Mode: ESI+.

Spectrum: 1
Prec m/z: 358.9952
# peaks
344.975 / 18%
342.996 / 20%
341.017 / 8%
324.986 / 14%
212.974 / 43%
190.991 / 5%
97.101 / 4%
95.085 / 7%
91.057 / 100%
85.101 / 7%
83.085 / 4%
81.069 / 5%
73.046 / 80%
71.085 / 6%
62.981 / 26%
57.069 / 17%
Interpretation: Fragments with one fitting formula: 95.085 C7H11+, 85.101 C6H13+, 81.069 C6H9+, 71.085 C5H11+, 57.069 C4H9+. Eluted at 96 s.

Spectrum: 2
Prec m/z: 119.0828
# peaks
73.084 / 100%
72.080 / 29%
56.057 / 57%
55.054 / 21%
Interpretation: Fragments with one fitting formula: 72.080 C4H10N+, 55.054 C4H7+. Eluted at 93 s.

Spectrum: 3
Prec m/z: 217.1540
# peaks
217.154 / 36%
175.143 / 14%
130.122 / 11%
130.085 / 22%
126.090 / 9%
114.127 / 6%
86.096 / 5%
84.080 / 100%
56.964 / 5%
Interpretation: Tentatively N2-acetyl,N6,N6-dimethyllysine, CC(=O)NC(CCCCN(C)C)C(=O)O (C10H20N2O3, [M+H]+). Confidence 0.69. Eluted at 100 s.
Peaks: 217.154 C10H21N2O3+ precursor; 175.143 C8H19N2O2+ (loss of C2H2O); 130.122 C7H16NO+ (loss of C3H5NO2); 130.085 C6H12NO2+ (loss of C4H9NO); 126.090 C7H12NO+ (loss of C3H9NO2); 114.127 C7H16N+ (loss of C3H5NO3); 86.096 C5H12N+ (loss of C5H9NO3); 84.080 C5H10N+ (loss of C5H11NO3)
Chance of each structure for C10H20N2O3 [M+H]+: N2-acetyl,N6,N6-dimethyllysine, CC(=O)NC(CCCCN(C)C)C(=O)O: 0.69; not listed: 0.31

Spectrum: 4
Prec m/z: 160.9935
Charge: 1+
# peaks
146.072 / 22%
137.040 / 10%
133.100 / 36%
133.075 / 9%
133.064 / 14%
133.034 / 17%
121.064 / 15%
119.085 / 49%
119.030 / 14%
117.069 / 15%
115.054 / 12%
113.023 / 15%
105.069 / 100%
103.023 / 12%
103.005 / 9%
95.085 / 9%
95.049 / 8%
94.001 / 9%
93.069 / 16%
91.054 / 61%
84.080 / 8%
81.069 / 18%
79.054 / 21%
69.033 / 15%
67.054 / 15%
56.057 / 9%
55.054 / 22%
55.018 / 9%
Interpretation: Unassigned. Eluted at 95 s.

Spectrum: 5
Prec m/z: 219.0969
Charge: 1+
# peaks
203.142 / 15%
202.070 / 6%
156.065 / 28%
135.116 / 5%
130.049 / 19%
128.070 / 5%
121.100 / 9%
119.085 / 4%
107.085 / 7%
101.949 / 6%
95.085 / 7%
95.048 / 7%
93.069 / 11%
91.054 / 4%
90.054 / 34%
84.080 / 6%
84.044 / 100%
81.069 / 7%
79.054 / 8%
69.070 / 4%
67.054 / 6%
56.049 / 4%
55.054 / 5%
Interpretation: Likely CC(NC(=O)CCC(N)C(=O)O)C(=O)O or a close isomer (C8H14N2O5, [M+H]+). Confidence 0.80. Eluted at 94 s.
Peaks: 202.070 C8H12NO5+ (loss of NH3); 156.065 C7H10NO3+ (loss of CH5NO2); 130.049 C5H8NO3+ (loss of C3H7NO2); 128.070 C6H10NO2+ (loss of C2H5NO3); 95.085 C7H11+ (loss of CH4N2O5); 95.048 C6H7O+ (loss of C2H8N2O4); 93.069 C7H9+ (loss of CH6N2O5); 91.054 C7H7+ (loss of CH8N2O5); 90.054 C3H8NO2+ (loss of C5H7NO3); 84.080 C5H10N+ (loss of C3H5NO5); 84.044 C4H6NO+ (loss of C4H9NO4); 81.069 C6H9+ (loss of C2H6N2O5); 79.054 C6H7+ (loss of C2H8N2O5); 69.070 C5H9+ (loss of C3H6N2O5); 67.054 C5H7+ (loss of C3H8N2O5); 56.049 C3H6N+ (loss of C5H9NO5); 55.054 C4H7+ (loss of C4H8N2O5)
Chance of each structure for C8H14N2O5 [M+H]+: CC(NC(=O)CCC(N)C(=O)O)C(=O)O: 0.48; not listed: 0.52

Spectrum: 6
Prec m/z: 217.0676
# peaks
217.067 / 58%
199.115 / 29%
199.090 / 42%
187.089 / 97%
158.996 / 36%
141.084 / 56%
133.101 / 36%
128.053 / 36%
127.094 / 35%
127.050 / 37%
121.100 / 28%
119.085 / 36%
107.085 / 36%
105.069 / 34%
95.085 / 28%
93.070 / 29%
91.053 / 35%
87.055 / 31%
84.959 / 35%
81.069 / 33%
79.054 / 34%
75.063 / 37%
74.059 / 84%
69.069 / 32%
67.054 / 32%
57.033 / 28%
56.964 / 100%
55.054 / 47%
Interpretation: Tentative composition C7H14NaO6+. The call may need more than this one scan. Some main peaks are unassigned, so the spectrum may be mixed. Eluted at 96 s.

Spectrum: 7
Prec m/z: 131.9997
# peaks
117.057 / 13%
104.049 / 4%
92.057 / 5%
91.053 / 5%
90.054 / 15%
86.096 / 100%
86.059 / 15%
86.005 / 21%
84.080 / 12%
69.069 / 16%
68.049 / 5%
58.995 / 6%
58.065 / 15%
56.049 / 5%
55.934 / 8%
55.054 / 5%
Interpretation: Unknown. Eluted at 95 s.

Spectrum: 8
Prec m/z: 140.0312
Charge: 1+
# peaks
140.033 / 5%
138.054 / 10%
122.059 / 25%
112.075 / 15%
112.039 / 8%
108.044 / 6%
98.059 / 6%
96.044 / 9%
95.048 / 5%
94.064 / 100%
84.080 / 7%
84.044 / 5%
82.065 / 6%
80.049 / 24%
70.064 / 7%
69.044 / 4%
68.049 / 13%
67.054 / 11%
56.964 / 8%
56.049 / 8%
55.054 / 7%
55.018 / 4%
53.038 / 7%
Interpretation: Tentative composition C6H6NO3+. Some main peaks are unassigned, so the spectrum may be mixed. Eluted at 99 s.

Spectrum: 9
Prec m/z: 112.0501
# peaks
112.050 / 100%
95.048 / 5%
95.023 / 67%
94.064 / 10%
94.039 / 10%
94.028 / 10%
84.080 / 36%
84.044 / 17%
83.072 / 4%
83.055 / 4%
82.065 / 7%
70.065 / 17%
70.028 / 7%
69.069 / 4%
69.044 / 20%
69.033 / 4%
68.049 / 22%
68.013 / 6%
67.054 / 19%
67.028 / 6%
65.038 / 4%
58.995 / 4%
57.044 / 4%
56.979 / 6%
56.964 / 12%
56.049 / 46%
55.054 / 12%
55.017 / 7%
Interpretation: Tentatively Cytosine, N=c1ccnc(O)[nH]1 or a related isomer (C4H5N3O, [M+H]+). Eluted at 100 s.

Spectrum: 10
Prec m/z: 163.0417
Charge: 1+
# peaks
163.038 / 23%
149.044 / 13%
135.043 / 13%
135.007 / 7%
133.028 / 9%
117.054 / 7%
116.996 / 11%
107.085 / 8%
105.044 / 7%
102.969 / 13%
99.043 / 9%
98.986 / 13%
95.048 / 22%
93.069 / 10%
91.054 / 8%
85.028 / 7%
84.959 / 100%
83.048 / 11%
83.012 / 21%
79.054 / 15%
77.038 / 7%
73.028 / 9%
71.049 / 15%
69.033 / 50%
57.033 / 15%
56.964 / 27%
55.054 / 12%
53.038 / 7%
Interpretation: Tentative composition C6H11O3S+. This ion alone may not settle the call. Eluted at 98 s.

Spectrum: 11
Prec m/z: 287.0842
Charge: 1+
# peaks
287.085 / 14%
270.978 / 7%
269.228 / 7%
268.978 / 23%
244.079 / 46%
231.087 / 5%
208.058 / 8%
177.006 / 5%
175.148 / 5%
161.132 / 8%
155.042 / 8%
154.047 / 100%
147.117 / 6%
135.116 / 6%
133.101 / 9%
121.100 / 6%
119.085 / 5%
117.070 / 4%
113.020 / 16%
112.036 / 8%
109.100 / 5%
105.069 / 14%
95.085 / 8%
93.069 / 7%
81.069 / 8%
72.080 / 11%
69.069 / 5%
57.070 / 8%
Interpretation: Likely formula C9H16N2O7 ([M+Na]+, ion C9H16N2NaO7+). Confidence 0.71. Eluted at 95 s.
Peaks: 287.085 C9H16N2NaO7+ precursor; 155.042 C4H8N2NaO3+ (loss of C5H8O4); 154.047 C5H9NNaO3+ (loss of C4H7NO4); 121.100 C9H13+ (loss of H3N2NaO7); 119.085 C9H11+ (loss of H5N2NaO7); 117.070 C9H9+ (loss of H7N2NaO7); 113.020 C3H6NaO3+ (loss of C6H10N2O4); 112.036 C3H7NNaO2+ (loss of C6H9NO5); 109.100 C8H13+ (loss of CH3N2NaO7); 105.069 C8H9+ (loss of CH7N2NaO7); 95.085 C7H11+ (loss of C2H5N2NaO7); 93.069 C7H9+ (loss of C2H7N2NaO7); 81.069 C6H9+; 72.080 C4H10N+; 69.069 C5H9+; 57.070 C4H9+

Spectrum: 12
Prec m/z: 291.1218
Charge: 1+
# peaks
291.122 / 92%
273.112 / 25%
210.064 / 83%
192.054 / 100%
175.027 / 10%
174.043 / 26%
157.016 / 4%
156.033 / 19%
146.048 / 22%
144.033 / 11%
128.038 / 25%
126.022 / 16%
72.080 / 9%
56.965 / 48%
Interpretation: Reads as calcium adduct ion (CaC10H23N2O5+). Confidence 0.72. Eluted at 93 s.

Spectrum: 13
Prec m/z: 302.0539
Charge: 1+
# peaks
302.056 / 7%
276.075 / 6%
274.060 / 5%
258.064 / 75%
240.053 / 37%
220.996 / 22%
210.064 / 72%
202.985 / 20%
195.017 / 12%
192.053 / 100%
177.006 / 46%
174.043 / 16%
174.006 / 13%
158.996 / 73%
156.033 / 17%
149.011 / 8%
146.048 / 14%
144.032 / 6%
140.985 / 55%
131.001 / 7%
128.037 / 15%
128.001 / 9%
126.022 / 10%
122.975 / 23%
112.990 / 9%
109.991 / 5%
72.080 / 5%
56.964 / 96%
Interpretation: Reads as calcium adduct ion (CaC10H16NO7+). Confidence 0.76. Eluted at 94 s.

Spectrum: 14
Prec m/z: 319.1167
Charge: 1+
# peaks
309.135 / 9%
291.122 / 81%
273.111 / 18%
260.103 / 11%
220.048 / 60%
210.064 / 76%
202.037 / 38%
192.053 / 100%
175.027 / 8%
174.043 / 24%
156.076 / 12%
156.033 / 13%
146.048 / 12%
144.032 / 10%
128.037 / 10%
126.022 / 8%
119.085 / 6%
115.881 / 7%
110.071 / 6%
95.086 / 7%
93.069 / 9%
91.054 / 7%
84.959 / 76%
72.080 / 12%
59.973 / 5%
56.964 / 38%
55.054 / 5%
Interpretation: Reads as calcium adduct ion (CaC11H23N2O6+). Confidence 0.53. Eluted at 93 s.

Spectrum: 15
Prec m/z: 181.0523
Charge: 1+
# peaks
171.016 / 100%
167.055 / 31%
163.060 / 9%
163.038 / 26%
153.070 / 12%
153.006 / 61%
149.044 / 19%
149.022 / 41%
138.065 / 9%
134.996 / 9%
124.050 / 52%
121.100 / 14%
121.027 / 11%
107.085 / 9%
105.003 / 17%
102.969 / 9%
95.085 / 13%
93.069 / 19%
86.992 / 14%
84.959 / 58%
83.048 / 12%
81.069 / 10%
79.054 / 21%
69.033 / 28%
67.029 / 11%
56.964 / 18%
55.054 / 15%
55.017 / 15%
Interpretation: Tentative composition C6H13O4S+. This scan alone may not settle the call. Some main peaks are unassigned, so the spectrum may be mixed. Eluted at 94 s.

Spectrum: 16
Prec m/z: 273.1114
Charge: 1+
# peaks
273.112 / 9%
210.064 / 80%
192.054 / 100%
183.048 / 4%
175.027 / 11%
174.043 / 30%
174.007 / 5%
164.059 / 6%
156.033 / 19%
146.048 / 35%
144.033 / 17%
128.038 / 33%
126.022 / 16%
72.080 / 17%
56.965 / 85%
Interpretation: Reads as calcium adduct ion (CaC10H21N2O4+). Confidence 0.63. Eluted at 93 s.

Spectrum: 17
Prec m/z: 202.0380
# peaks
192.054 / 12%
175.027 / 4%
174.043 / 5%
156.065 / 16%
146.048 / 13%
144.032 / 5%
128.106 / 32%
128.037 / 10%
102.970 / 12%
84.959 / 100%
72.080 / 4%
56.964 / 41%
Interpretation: Reads as calcium adduct ion (CaC6H12NO4+). Confidence 0.76. Eluted at 93 s.

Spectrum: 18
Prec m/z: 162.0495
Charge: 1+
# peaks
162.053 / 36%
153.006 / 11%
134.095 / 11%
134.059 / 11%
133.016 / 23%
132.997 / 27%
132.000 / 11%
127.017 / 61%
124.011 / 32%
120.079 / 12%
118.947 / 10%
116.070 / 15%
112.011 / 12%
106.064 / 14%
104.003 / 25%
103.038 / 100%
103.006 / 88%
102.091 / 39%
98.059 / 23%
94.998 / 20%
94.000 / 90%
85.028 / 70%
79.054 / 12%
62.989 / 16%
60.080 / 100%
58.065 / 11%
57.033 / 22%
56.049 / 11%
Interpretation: Fragments with one fitting formula: 103.038 C4H7O3+. Eluted at 93 s.

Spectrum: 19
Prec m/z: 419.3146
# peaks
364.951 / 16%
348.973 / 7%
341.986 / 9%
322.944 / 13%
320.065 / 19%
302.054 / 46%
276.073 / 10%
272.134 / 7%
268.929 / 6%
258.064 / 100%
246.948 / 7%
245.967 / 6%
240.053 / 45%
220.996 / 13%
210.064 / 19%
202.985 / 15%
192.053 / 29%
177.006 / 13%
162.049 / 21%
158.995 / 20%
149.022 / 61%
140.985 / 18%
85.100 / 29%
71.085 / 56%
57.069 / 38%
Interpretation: Likely formula C26H42O4 ([M+H]+, ion C26H43O4+). Some main peaks are unassigned, so the spectrum may be mixed. Eluted at 95 s.

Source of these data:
Source: Homo sapiens
Acquired on: Orbitrap Fusion Lumos
This injection: method: C18 HSS T3, positive mode; group: suite 1 material C; material: plasma (NIST RM 8231 suite); extract: cold ethanol protein precipitation
Dataset: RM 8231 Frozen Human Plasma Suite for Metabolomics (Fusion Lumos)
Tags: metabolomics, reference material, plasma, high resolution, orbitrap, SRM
